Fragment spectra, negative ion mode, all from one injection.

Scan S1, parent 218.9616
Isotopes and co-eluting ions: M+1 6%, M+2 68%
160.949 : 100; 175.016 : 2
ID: Composition C8H5Cl2O3-; not identified further. A better scan would help confirm this. Some main peaks are unassigned, so the spectrum may be mixed. It comes off at 2762 s. CE 35.

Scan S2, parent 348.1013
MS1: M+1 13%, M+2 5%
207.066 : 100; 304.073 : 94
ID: [M-H]- of C16H19N3O4S; a weak lead is Ampicillin, CC1(C)SC2C(NC(=O)C(N)c3ccccc3)C(=O)N2C1C(=O)O or something close to it. A better scan would help confirm this. Confidence 0.54. It comes off at 2766 s. CE 35.
Possible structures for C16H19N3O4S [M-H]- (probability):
- 0.54 Ampicillin, CC1(C)SC2C(NC(=O)C(N)c3ccccc3)C(=O)N2C1C(=O)O
- 0.04 Penicillin T, CC1(C)SC2C(NC(=O)Cc3ccc(N)cc3)C(=O)N2C1C(=O)O
- 0.42 something else

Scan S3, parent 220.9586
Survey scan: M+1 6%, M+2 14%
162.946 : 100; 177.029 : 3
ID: Composition C8H5Cl2O3-; not identified further. The selected precursor is its M+2 isotope peak. It comes off at 2763 s. CE 35.

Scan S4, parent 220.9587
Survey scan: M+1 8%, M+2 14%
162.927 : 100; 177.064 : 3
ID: Composition C8H5Cl2O3-; not identified further. The selected precursor is its M+2 isotope peak. It comes off at 2766 s. CE 35.

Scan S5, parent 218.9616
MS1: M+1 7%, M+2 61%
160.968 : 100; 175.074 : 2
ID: Tentative composition C8H5Cl2O3-. Some main peaks are unassigned, so the spectrum may be mixed. It comes off at 2760 s. CE 35.

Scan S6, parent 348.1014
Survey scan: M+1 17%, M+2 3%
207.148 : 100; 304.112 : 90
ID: Losses from the precursor: CO2 to 304.112. Tentative composition C16H18N3O4S-. A better scan would help confirm this. Some main peaks are unassigned, so the spectrum may be mixed. It comes off at 2769 s. CE 35.

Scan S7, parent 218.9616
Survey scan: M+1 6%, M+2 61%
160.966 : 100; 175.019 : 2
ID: Composition C8H5Cl2O3-; not identified further. A better scan would help confirm this. Some main peaks are unassigned, so the spectrum may be mixed. It comes off at 2769 s. CE 35.

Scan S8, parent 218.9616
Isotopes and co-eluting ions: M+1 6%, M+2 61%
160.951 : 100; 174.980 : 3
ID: Tentative composition C8H5Cl2O3-. Some main peaks are unassigned, so the spectrum may be mixed. It comes off at 2766 s. CE 35.

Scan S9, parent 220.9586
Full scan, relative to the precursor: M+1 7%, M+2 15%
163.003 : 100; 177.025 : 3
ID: Tentative composition C8H5Cl2O3-. The selected precursor is its M+2 isotope peak. It comes off at 2761 s. CE 35.

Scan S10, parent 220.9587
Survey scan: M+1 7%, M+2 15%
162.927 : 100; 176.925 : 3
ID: Composition C8H5Cl2O3-; not identified further. The selected precursor is its M+2 isotope peak. It comes off at 2768 s. CE 35.

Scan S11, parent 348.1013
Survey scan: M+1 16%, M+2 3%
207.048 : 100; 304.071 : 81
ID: [M-H]- of C16H19N3O4S; a weak lead is Ampicillin, CC1(C)SC2C(NC(=O)C(N)c3ccccc3)C(=O)N2C1C(=O)O or something close to it. A better scan would help confirm this. Confidence 0.54. It comes off at 2764 s. CE 35.
Possible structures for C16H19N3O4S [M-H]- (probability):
- 0.54 Ampicillin, CC1(C)SC2C(NC(=O)C(N)c3ccccc3)C(=O)N2C1C(=O)O
- 0.04 Penicillin T, CC1(C)SC2C(NC(=O)Cc3ccc(N)cc3)C(=O)N2C1C(=O)O
- 0.42 something else

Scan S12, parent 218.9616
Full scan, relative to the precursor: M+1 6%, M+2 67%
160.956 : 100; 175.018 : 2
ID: Composition C8H5Cl2O3-; not identified further. Likely class: Benzene and substituted derivatives. Confidence 0.98. It comes off at 2764 s. CE 35.

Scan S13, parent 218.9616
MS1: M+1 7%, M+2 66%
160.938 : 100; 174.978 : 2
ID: Composition C8H5Cl2O3-; not identified further. A better scan would help confirm this. Some main peaks are unassigned, so the spectrum may be mixed. It comes off at 2767 s. CE 35.

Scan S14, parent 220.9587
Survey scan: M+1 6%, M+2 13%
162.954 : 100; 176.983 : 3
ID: Composition C8H5Cl2O3-; not identified further. The selected precursor is its M+2 isotope peak. It comes off at 2759 s. CE 35.

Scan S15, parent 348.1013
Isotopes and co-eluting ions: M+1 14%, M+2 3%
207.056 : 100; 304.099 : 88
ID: [M-H]- of C16H19N3O4S; a weak lead is Ampicillin, CC1(C)SC2C(NC(=O)C(N)c3ccccc3)C(=O)N2C1C(=O)O or something close to it. A better scan would help confirm this. Confidence 0.54. It comes off at 2762 s. CE 35.
Possible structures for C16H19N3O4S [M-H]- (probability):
- 0.54 Ampicillin, CC1(C)SC2C(NC(=O)C(N)c3ccccc3)C(=O)N2C1C(=O)O
- 0.04 Penicillin T, CC1(C)SC2C(NC(=O)Cc3ccc(N)cc3)C(=O)N2C1C(=O)O
- 0.42 something else

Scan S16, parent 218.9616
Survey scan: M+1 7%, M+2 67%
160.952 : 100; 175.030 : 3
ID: Tentative composition C8H5Cl2O3-. Some main peaks are unassigned, so the spectrum may be mixed. It comes off at 2758 s. CE 35.

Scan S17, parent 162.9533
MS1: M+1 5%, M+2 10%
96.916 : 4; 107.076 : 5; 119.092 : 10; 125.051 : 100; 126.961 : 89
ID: Tentative composition C6H3Cl2O-. The selected precursor is its M+2 isotope peak. It comes off at 2761 s. CE 35.

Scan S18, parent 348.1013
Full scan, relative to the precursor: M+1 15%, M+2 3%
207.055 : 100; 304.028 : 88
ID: [M-H]- of C16H19N3O4S; a weak lead is Ampicillin, CC1(C)SC2C(NC(=O)C(N)c3ccccc3)C(=O)N2C1C(=O)O or something close to it. A better scan would help confirm this. Confidence 0.68. It comes off at 2759 s. CE 35.
Possible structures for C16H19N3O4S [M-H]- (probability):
- 0.68 Ampicillin, CC1(C)SC2C(NC(=O)C(N)c3ccccc3)C(=O)N2C1C(=O)O
- 0.03 Penicillin T, CC1(C)SC2C(NC(=O)Cc3ccc(N)cc3)C(=O)N2C1C(=O)O
- 0.29 something else

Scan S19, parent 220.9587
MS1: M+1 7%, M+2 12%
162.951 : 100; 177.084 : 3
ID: Composition C8H5Cl2O3-; not identified further. The selected precursor is its M+2 isotope peak. It comes off at 2765 s. CE 35.

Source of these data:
Listed for the study as a whole: Jatropha curcas, blank sample
Acquired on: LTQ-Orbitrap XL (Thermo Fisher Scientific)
Sample metadata: dev stage: stage 3; tissue: fruit; isolate: KDRI2022_SE15_JC0003
Dataset: Comparison of fruit metabolites among developmental stages of Jatropha curcas
